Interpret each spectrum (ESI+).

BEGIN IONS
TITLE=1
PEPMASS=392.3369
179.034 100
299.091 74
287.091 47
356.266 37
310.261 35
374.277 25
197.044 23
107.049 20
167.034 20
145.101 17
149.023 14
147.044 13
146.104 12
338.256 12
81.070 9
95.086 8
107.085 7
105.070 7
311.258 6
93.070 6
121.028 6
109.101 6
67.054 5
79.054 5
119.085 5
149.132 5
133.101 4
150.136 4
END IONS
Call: Ion formula probably C21H46NO5+. Retention time: 396 s.

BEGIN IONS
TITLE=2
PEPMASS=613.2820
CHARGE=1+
462.266 100
126.022 92 C2H8NO3S+
480.278 49
337.252 37
498.287 36
209.132 31
319.241 29
157.101 24 C12H13+
81.070 23 C6H9+
213.164 22 C16H21+
227.143 20 C16H19O+
95.085 18 C7H11+
516.298 17 C26H46NO7S+
208.063 17 C7H14NO4S+
119.085 17 C9H11+
105.070 16 C8H9+
145.101 15 C11H13+
133.101 14 C10H13+
199.148 14 C15H19+
185.132 13 C14H17+
159.117 12 C12H15+
55.054 12 C4H7+
109.101 12 C8H13+
241.195 11 C18H25+
147.117 11 C11H15+
183.116 11 C14H15+
93.070 11 C7H9+
107.085 11 C8H11+
END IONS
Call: The ion is C26H49N2O10S2+. Class: Steroids and steroid derivatives. (p = 0.97). Retention time: 403 s.

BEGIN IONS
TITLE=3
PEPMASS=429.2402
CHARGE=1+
429.241 100 C24H38KO4+ (precursor)
67.054 13 C5H7+
95.085 11 C7H11+
81.070 10 C6H9+
105.070 10 C8H9+
119.086 8 C9H11+
358.245 8
347.757 7
109.102 7 C8H13+
107.085 7 C8H11+
55.054 6 C4H7+
71.049 6 C4H7O+
END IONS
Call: Tentatively 12-Ketolithocholic acid, CC(CCC(=O)O)C1CCC2C3CCC4CC(O)CCC4(C)C3CC(=O)C12C (C24H38O4, [M+K]+). Class: Steroids and steroid derivatives. Another ion of the same compound would help confirm this. (p = 0.60). Retention time: 401 s.

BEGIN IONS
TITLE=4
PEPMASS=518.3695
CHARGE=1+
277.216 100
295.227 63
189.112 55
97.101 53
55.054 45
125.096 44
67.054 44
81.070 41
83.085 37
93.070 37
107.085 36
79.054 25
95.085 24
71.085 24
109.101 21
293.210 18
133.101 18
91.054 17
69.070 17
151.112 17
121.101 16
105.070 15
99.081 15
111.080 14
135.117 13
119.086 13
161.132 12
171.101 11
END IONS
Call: Candidate ion formulas, none certain: C27H52NO8+ (score 0.74, explains 96%). Assuming C27H52NO8+: assigned ions: 295.227 C18H31O3+, 277.216 C18H29O2+, 189.112 C9H17O4+, 171.101 C9H15O3+, 161.132 C12H17+, 151.112 C10H15O+, 135.117 C10H15+, 133.101 C10H13+, 125.096 C8H13O+, 121.101 C9H13+, 119.086 C9H11+, 111.080 C7H11O+, 109.101 C8H13+, 107.085 C8H11+, 105.070 C8H9+, 99.081 C6H11O+, 97.101 C7H13+, 95.085 C7H11+, 93.070 C7H9+, 91.054 C7H7+, 83.085 C6H11+, 81.070 C6H9+, 79.054 C6H7+, 71.085 C5H11+, 69.070 C5H9+, 67.054 C5H7+, 55.054 C4H7+. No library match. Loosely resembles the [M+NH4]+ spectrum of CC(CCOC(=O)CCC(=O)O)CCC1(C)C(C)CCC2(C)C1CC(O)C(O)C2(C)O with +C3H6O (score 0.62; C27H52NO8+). Retention time: 391 s.

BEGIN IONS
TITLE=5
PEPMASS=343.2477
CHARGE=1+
109.101 100 C8H13+
293.210 91 C18H29O3+
173.117 89 C9H17O3+
67.054 88 C5H7+
55.054 67 C4H7+
193.122 64
81.070 50 C6H9+
155.107 47 C9H15O2+
95.085 46 C7H11+
81.033 46 C5H5O+
69.070 42 C5H9+
83.085 41 C6H11+
157.122 39 C9H17O2+
211.132 38 C12H19O3+
187.133 37 C10H19O3+
79.054 37 C6H7+
71.085 37 C5H11+
95.049 35 C6H7O+
93.070 35 C7H9+
99.080 34 C6H11O+
275.200 31 C18H27O2+
97.101 28 C7H13+
107.085 27 C8H11+
125.096 26 C8H13O+
139.112 26 C9H15O+
307.227 25 C19H31O3+
83.049 22 C5H7O+
343.251 21 C19H35O5+ (precursor)
END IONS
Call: Tentatively the lipid FA 18:2;O3 methyl ester (C19H34O5, [M+H]+). (p = 0.51). Retention time: 403 s.

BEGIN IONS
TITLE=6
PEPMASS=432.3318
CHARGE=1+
119.085 100 C9H11+
105.070 81 C8H9+
135.080 36 C9H11O+
107.085 29 C8H11+
133.065 21 C9H9O+
69.033 15 C4H5O+
91.054 14 C7H7+
134.068 13
121.065 12 C8H9O+
93.070 12 C7H9+
81.070 9 C6H9+
95.086 8 C7H11+
129.055 7 C6H9O3+
111.044 7 C6H7O2+
83.049 7 C5H7O+
81.033 6 C5H5O+
83.085 6 C6H11+
57.034 6 C3H5O+
95.049 5 C6H7O+
67.054 5 C5H7+
71.049 5 C4H7O+
379.247 5
99.044 5 C5H7O2+
82.019 5
393.255 5
END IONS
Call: Ion formula probably C23H46NO6+. Another ion of the same compound would help confirm this. (p = 0.83). Retention time: 391 s.

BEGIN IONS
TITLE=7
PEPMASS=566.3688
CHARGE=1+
355.262 100 C24H35O2+
373.273 26 C24H37O3+
145.101 11 C11H13+
119.085 9 C9H11+
147.117 8 C11H15+
159.117 7 C12H15+
107.086 7 C8H11+
81.070 7 C6H9+
95.085 7 C7H11+
105.070 7 C8H9+
93.070 6 C7H9+
199.148 6 C15H19+
121.101 6 C9H13+
133.101 6 C10H13+
55.054 5 C4H7+
213.164 5 C16H21+
185.132 5 C14H17+
131.085 5 C10H11+
337.251 5
157.101 5 C12H13+
109.101 5 C8H13+
135.117 4 C10H15+
245.153 4 C16H21O2+
83.085 4
67.054 4
485.322 4
69.070 4
171.116 4
END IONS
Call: Ion C31H52NO8+, likely [M+NH4]+ of C31H48O8; structure open. (p = 0.77). Retention time: 387 s.

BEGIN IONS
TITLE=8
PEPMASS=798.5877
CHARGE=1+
391.283 100 C24H39O4+
309.257 47 C23H33+
145.101 35 C11H13+
373.273 33 C24H37O3+
355.262 27 C24H35O2+
149.132 11 C11H17+
337.251 10 C24H33O+
107.085 10 C8H11+
147.117 8 C11H15+
199.148 8 C15H19+
81.070 8 C6H9+
109.101 7 C8H13+
201.163 7 C15H21+
159.117 7 C12H15+
119.086 6 C9H11+
133.101 6 C10H13+
93.070 6 C7H9+
215.179 6 C16H23+
319.242 6 C24H31+
213.164 5 C16H21+
161.132 5 C12H17+
121.101 5 C9H13+
227.179 5 C17H23+
105.070 5 C8H9+
95.086 5 C7H11+
135.117 4 C10H15+
67.054 4
185.132 4
END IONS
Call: Likely 12-Ketolithocholic acid, CC(CCC(=O)O)C1CCC2C3CCC4CC(O)CCC4(C)C3CC(=O)C12C or a close isomer (C24H38O4, [2M+NH4]+). Class: Steroids and steroid derivatives. Another ion of the same compound would help confirm this. (p = 0.78). Retention time: 400 s.

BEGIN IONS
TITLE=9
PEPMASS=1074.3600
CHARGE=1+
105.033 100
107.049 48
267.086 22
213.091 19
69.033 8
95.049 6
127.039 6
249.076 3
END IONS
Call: Low-mass fragments fit 127.039 C6H7O3+, 107.049 C7H7O+, 95.049 C6H7O+, 69.033 C4H5O+. No confident formula. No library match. Retention time: 383 s.

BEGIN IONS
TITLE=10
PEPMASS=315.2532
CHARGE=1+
279.232 100 C18H31O2+
81.070 52 C6H9+
95.085 47 C7H11+
67.054 46 C5H7+
69.070 30 C5H9+
121.101 27 C9H13+
109.101 26 C8H13+
93.070 25 C7H9+
55.054 24 C4H7+
203.128 23 C10H19O4+
83.085 22 C6H11+
269.100 18
107.086 16 C8H11+
139.112 16 C9H15O+
261.221 15 C18H29O+
79.054 14 C6H7+
57.070 14 C4H9+
135.116 12 C10H15+
119.085 12 C9H11+
97.101 12 C7H13+
297.241 11 C18H33O3+
71.085 11 C5H11+
149.133 10 C11H17+
243.211 10 C18H27+
123.117 10 C9H15+
259.190 9 C14H27O4+
91.054 9 C7H7+
161.132 9 C12H17+
END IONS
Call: Tentatively the lipid FA 18:1;O2 (C18H34O4, [M+H]+). (p = 0.55). Retention time: 399 s.

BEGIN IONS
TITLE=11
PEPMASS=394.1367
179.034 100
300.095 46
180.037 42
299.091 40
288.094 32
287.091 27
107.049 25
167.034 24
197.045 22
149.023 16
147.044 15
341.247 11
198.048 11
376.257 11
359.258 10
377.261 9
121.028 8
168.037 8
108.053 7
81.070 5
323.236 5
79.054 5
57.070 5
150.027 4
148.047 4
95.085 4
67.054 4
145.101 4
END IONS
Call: Ion C23H21O6+, likely [M+H]+ of C23H20O6; structure open. What was isolated is the M+1 isotope of that ion. (p = 0.90). Retention time: 397 s.

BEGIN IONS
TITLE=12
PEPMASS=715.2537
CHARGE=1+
107.049 100 C7H7O+
163.039 87 C9H7O3+
123.044 84 C7H7O2+
457.164 68 C28H25O6+
119.049 50 C8H7O+
257.081 50 C15H13O4+
213.091 49 C14H13O2+
151.039 40 C8H7O3+
409.126 38 C23H21O7+
269.081 24 C16H13O4+
181.049 19 C9H9O4+
351.122 16 C21H19O5+
175.039 15 C10H7O3+
91.054 15 C7H7+
135.044 14 C8H7O2+
303.086 14 C16H15O6+
147.044 13 C9H7O2+
315.085 12
139.039 12 C7H7O3+
245.081 12 C14H13O4+
95.049 12 C6H7O+
79.054 11 C6H7+
391.118 10 C23H19O6+
319.133 10 C21H19O3+
225.090 9 C15H13O2+
67.054 8 C5H7+
237.054 8 C15H9O3+
227.070 8 C14H11O3+
END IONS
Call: Ion formula probably C43H39O10+. (p = 0.77). Retention time: 387 s.

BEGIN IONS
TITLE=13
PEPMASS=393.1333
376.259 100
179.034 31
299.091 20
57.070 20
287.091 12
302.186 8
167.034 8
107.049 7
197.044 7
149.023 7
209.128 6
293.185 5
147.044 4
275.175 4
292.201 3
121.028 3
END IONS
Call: The ion is C23H21O6+. Much of the strong signal is not assigned to this ion. Retention time: 390 s.

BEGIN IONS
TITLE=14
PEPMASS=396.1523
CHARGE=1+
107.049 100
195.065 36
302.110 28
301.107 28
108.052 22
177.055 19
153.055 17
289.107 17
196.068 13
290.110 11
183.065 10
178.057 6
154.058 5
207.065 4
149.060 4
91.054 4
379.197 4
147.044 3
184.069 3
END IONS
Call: Low-mass fragments fit 153.055 C8H9O3+, 107.049 C7H7O+. No confident formula. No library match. Retention time: 393 s.

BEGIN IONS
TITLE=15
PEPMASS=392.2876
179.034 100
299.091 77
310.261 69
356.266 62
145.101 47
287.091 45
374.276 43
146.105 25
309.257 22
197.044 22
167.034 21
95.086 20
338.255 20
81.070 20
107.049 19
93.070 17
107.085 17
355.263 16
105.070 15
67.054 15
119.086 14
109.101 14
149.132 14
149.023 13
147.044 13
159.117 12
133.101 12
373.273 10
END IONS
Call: Likely 12-Ketolithocholic acid, CC(CCC(=O)O)C1CCC2C3CCC4CC(O)CCC4(C)C3CC(=O)C12C or a close isomer (C24H38O4, [M+H]+). Class: Steroids and steroid derivatives. What was isolated is the M+1 isotope of that ion. (p = 0.78). Retention time: 394 s.

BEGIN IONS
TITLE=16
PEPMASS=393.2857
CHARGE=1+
376.259 100 C21H34N3O3+
57.070 20 C4H9+
179.034 12
302.186 8
209.128 7 C11H17N2O2+
299.091 5
293.186 5 C16H25N2O3+
275.175 4 C16H23N2O2+
287.091 4
292.202 4
END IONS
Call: Tentatively CC(C)(C)C(=O)Nc1cc(NC(=O)C(C)(C)C)cc(NC(=O)C(C)(C)C)c1 (C21H33N3O3, [M+NH4]+). (p = 0.69). Retention time: 389 s.
Structure candidates for C21H33N3O3 [M+NH4]+, most likely first: CC(C)(C)C(=O)Nc1cc(NC(=O)C(C)(C)C)cc(NC(=O)C(C)(C)C)c1: 0.69 | CC(C)CC(=O)Nc1cc(NC(=O)C(C)(C)C)cc(NC(=O)C(C)(C)C)c1: 0.03 | none of these: 0.28

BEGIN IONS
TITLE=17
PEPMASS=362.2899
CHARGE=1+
187.133 100 C10H19O3+
67.054 98 C5H7+
109.101 94 C8H13+
173.117 80 C9H17O3+
277.216 70 C18H29O2+
81.070 55 C6H9+
203.128 54 C10H19O4+
55.054 48 C4H7+
155.107 47 C9H15O2+
125.096 42 C8H13O+
83.085 40 C6H11+
93.070 38 C7H9+
97.101 38 C7H13+
95.086 34 C7H11+
71.085 27 C5H11+
69.070 27 C5H9+
99.080 26 C6H11O+
107.086 26 C8H11+
195.138 24 C12H19O2+
79.054 22 C6H7+
97.065 20 C6H9O+
309.242 19 C19H33O3+
135.116 19 C10H15+
291.232 18 C19H31O2+
227.164 16
91.054 16 C7H7+
111.080 14 C7H11O+
119.086 14 C9H11+
END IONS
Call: Ion C19H40NO5+, likely [M+NH4]+ of C19H36O5; structure open. Class: Fatty Acyls. (p = 0.99). Retention time: 392 s.

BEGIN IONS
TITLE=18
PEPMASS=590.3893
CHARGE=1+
293.211 100 C18H29O3+
367.248 55 C21H35O5+
67.054 42 C5H7+
151.112 40 C10H15O+
275.200 40 C18H27O2+
81.070 33 C6H9+
95.049 33 C6H7O+
93.070 32 C7H9+
55.054 31 C4H7+
97.101 29 C7H13+
79.054 26 C6H7+
109.101 26 C8H13+
95.085 25 C7H11+
295.227 21 C18H31O3+
107.086 20 C8H11+
163.112 18 C11H15O+
125.096 18 C8H13O+
277.216 18 C18H29O2+
69.070 18 C5H9+
71.086 17 C5H11+
91.054 17 C7H7+
119.086 16 C9H11+
105.070 16 C8H9+
189.112 16 C9H17O4+
121.065 15 C8H9O+
131.086 14 C10H11+
133.101 14 C10H13+
227.127 13 C12H19O4+
END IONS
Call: Ion formula probably C30H56NO10+. (p = 0.69). Retention time: 394 s.

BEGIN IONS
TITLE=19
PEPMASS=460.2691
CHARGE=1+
119.085 100 C9H11+
135.080 18 C9H11O+
107.085 13 C8H11+
415.211 7 C24H31O6+
69.034 5 C4H5O+
91.054 4
281.138 3
END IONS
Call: Ion formula probably C26H38NO6+. This scan alone may not settle the call. (p = 0.71). Retention time: 402 s.

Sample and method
Organism or sample type: Mus musculus
Mass spectrometer: Q Exactive
Title: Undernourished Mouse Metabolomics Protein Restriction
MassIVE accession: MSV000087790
